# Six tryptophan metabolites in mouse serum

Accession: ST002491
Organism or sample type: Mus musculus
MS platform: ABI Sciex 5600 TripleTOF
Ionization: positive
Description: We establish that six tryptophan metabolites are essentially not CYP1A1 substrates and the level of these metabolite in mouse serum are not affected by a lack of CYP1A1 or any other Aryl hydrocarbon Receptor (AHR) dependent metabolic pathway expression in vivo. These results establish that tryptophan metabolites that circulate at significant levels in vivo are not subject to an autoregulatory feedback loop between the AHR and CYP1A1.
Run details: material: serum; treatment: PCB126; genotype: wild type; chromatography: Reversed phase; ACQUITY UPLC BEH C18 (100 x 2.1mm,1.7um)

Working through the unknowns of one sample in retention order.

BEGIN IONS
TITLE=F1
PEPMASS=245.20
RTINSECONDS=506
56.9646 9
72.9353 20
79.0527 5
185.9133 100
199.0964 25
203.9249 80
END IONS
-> Reads as inorganic or metal-containing ion. This scan alone may not settle the call.

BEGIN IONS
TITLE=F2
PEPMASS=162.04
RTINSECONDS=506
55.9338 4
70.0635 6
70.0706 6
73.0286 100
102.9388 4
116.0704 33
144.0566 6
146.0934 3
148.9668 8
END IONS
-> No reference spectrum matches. Formula: undetermined.

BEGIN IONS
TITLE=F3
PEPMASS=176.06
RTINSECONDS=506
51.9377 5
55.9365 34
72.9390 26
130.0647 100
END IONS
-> Reads as inorganic or metal-containing ion. This scan alone may not settle the call.

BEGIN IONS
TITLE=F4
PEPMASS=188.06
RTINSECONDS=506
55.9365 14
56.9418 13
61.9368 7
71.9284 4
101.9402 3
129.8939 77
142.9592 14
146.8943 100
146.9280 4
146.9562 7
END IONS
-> Reads as inorganic or metal-containing ion.

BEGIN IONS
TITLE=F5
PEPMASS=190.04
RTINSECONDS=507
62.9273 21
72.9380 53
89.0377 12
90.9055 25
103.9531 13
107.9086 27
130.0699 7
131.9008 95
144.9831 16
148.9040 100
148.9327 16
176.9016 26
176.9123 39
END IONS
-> Reads as inorganic or metal-containing ion. This scan alone may not settle the call.

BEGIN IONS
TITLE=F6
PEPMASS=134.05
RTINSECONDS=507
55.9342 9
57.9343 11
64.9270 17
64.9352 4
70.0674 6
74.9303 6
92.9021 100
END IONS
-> Reads as inorganic or metal-containing ion.

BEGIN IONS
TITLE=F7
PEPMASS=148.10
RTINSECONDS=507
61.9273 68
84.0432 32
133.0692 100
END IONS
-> Reads as inorganic or metal-containing ion. This scan alone may not settle the call.

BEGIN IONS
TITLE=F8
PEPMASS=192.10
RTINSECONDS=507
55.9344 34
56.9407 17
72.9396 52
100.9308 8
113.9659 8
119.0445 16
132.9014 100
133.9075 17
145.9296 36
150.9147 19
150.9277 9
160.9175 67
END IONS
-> Reads as inorganic or metal-containing ion.

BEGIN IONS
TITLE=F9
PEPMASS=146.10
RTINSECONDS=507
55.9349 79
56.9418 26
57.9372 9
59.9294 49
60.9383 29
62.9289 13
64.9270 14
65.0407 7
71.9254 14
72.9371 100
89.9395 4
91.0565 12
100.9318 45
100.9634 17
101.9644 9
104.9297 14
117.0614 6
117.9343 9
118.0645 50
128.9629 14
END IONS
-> Reads as inorganic or metal-containing ion. This scan alone may not settle the call.

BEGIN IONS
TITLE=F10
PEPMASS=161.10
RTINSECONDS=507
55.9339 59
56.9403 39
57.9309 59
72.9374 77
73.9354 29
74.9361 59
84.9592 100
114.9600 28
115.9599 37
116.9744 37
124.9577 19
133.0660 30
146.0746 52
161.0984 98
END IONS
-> Reads as inorganic or metal-containing ion. This scan alone may not settle the call.

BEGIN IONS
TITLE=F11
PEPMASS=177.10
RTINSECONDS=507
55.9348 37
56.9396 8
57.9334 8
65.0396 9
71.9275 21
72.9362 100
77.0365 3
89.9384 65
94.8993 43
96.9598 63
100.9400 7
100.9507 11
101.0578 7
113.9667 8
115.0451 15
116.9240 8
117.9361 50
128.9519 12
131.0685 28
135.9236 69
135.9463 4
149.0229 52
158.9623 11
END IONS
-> Reads as inorganic or metal-containing ion.

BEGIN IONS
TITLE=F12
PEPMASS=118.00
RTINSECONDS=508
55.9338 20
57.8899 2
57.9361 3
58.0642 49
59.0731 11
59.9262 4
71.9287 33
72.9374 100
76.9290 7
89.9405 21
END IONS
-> Reads as inorganic or metal-containing ion.

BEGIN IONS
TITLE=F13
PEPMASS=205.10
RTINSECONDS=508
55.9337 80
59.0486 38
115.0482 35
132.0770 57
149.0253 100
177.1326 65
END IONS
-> Reads as inorganic or metal-containing ion. This scan alone may not settle the call.

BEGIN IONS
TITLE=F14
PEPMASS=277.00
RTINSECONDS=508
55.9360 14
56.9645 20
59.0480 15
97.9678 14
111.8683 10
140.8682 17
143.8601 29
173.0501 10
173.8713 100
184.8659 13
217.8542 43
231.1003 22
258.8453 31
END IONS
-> Reads as inorganic or metal-containing ion. This scan alone may not settle the call.

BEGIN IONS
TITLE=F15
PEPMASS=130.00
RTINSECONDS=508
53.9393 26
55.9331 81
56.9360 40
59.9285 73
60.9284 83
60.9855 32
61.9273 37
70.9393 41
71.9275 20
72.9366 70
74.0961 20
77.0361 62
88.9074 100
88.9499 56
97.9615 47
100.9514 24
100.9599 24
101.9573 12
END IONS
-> Reads as inorganic or metal-containing ion. This scan alone may not settle the call.
